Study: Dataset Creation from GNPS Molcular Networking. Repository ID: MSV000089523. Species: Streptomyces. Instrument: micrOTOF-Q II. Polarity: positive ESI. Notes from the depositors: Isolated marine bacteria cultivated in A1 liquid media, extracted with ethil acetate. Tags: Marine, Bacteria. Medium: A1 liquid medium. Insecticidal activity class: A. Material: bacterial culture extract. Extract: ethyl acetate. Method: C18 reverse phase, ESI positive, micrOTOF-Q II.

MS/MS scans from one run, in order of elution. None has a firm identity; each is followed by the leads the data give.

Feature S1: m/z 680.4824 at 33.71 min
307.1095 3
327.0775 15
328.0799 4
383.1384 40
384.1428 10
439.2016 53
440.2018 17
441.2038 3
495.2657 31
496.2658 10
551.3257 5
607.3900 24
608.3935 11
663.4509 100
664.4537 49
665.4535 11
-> Likely Tris(2,4-di-tert-butylphenyl)phosphate, CC(C)(C)c1ccc(OP(=O)(Oc2ccc(C(C)(C)C)cc2C(C)(C)C)Oc2ccc(C(C)(C)C)cc2C(C)(C)C)c(C(C)(C)C)c1 (C42H63O4P, [M+NH4]+).
Peaks: 663.4509: C42H64O4P+ | 607.3900: C38H56O4P+ | 551.3257: C34H48O4P+ | 495.2657: C30H40O4P+ | 439.2016: C26H32O4P+ | 383.1384: C22H24O4P+
Ranked candidates for C42H63O4P [M+NH4]+: Tris(2,4-di-tert-butylphenyl)phosphate, CC(C)(C)c1ccc(OP(=O)(Oc2ccc(C(C)(C)C)cc2C(C)(C)C)Oc2ccc(C(C)(C)C)cc2C(C)(C)C)c(C(C)(C)C)c1 (0.83) | none of these (0.17)

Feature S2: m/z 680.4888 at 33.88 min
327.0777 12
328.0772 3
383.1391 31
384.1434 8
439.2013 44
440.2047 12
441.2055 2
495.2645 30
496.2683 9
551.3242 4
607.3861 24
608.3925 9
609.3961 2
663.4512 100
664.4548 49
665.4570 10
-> Likely Tris(2,4-di-tert-butylphenyl)phosphate, CC(C)(C)c1ccc(OP(=O)(Oc2ccc(C(C)(C)C)cc2C(C)(C)C)Oc2ccc(C(C)(C)C)cc2C(C)(C)C)c(C(C)(C)C)c1 (C42H63O4P, [M+NH4]+).
Peaks: 663.4512: C42H64O4P+ | 607.3861: C38H56O4P+ | 551.3242: C34H48O4P+ | 495.2645: C30H40O4P+ | 439.2013: C26H32O4P+ | 383.1391: C22H24O4P+
Ranked candidates for C42H63O4P [M+NH4]+: Tris(2,4-di-tert-butylphenyl)phosphate, CC(C)(C)c1ccc(OP(=O)(Oc2ccc(C(C)(C)C)cc2C(C)(C)C)Oc2ccc(C(C)(C)C)cc2C(C)(C)C)c(C(C)(C)C)c1 (0.83) | none of these (0.17)

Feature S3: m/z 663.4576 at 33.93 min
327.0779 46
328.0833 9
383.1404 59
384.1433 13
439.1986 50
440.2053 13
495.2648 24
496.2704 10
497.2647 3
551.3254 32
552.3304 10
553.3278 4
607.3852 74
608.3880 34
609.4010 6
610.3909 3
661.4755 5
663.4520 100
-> Tentative composition C42H64O4P+. Class: Organic phosphoric acids and derivatives.
Peaks: 663.4520: C42H64O4P+ (precursor) | 609.4010: C38H58O4P+ | 607.3852: C38H56O4P+ | 551.3254: C34H48O4P+ | 495.2648: C30H40O4P+ | 439.1986: C26H32O4P+ | 383.1404: C22H24O4P+

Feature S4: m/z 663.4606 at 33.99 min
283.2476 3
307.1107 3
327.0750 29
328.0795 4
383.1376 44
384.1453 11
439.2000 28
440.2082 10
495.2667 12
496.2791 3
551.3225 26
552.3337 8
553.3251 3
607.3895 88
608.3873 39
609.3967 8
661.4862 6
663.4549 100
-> Likely Tris(2,4-di-tert-butylphenyl)phosphate, CC(C)(C)c1ccc(OP(=O)(Oc2ccc(C(C)(C)C)cc2C(C)(C)C)Oc2ccc(C(C)(C)C)cc2C(C)(C)C)c(C(C)(C)C)c1 (C42H63O4P, [M+H]+).
Peaks: 663.4549: C42H64O4P+ (precursor) | 607.3895: C38H56O4P+ | 551.3225: C34H48O4P+ | 495.2667: C30H40O4P+ | 439.2000: C26H32O4P+ | 383.1376: C22H24O4P+ | 327.0750: C18H16O4P+
Ranked candidates for C42H63O4P [M+H]+: Tris(2,4-di-tert-butylphenyl)phosphate, CC(C)(C)c1ccc(OP(=O)(Oc2ccc(C(C)(C)C)cc2C(C)(C)C)Oc2ccc(C(C)(C)C)cc2C(C)(C)C)c(C(C)(C)C)c1 (0.76) | none of these (0.24)

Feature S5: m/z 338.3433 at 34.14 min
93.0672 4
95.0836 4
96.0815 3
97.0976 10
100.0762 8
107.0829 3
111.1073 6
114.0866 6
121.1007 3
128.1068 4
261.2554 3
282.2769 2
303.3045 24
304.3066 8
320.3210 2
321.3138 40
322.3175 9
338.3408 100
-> Likely the lipid FA 22:1 amide (C22H43NO, [M+H]+).
Peaks: 338.3408: C22H44NO+ (precursor) | 321.3138: C22H41O+ | 303.3045: C22H39+ | 282.2769: C18H36NO+ | 261.2554: C19H33+ | 128.1068: C7H14NO+ | 121.1007: C9H13+ | 100.0762: C5H10NO+ | 96.0815: C6H10N+ | 95.0836: C7H11+

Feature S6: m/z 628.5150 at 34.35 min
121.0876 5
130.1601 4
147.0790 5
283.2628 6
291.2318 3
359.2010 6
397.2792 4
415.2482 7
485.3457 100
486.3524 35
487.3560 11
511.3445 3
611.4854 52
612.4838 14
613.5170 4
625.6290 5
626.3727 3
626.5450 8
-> Losses from the precursor: NH3 to 611.4854. Formula candidates: C36H70NO7+ (score 0.62, explains 76%). Top candidate: [M+NH4]+ of C36H66O7. Assuming C36H70NO7+: assigned ions: 612.4838 C35H66NO7+, 611.4854 C36H67O7+, 485.3457 C27H49O7+, 359.2010 C18H31O7+, 283.2628 C18H35O2+, 147.0790 C10H11O+. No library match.

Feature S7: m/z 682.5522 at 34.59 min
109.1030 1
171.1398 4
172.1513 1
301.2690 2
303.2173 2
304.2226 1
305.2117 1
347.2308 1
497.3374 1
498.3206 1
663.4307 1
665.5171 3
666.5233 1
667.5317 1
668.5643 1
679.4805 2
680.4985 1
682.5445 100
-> Losses from the precursor: NH3 to 665.5171. Formula: undetermined. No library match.

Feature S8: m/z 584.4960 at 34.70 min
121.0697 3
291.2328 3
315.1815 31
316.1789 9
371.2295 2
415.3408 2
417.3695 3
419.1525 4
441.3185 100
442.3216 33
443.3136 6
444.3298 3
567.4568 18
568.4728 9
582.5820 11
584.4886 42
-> Tentative composition C34H66NO6+.
Peaks: 584.4886: C34H66NO6+ (precursor) | 567.4568: C34H63O6+ | 441.3185: C25H45O6+
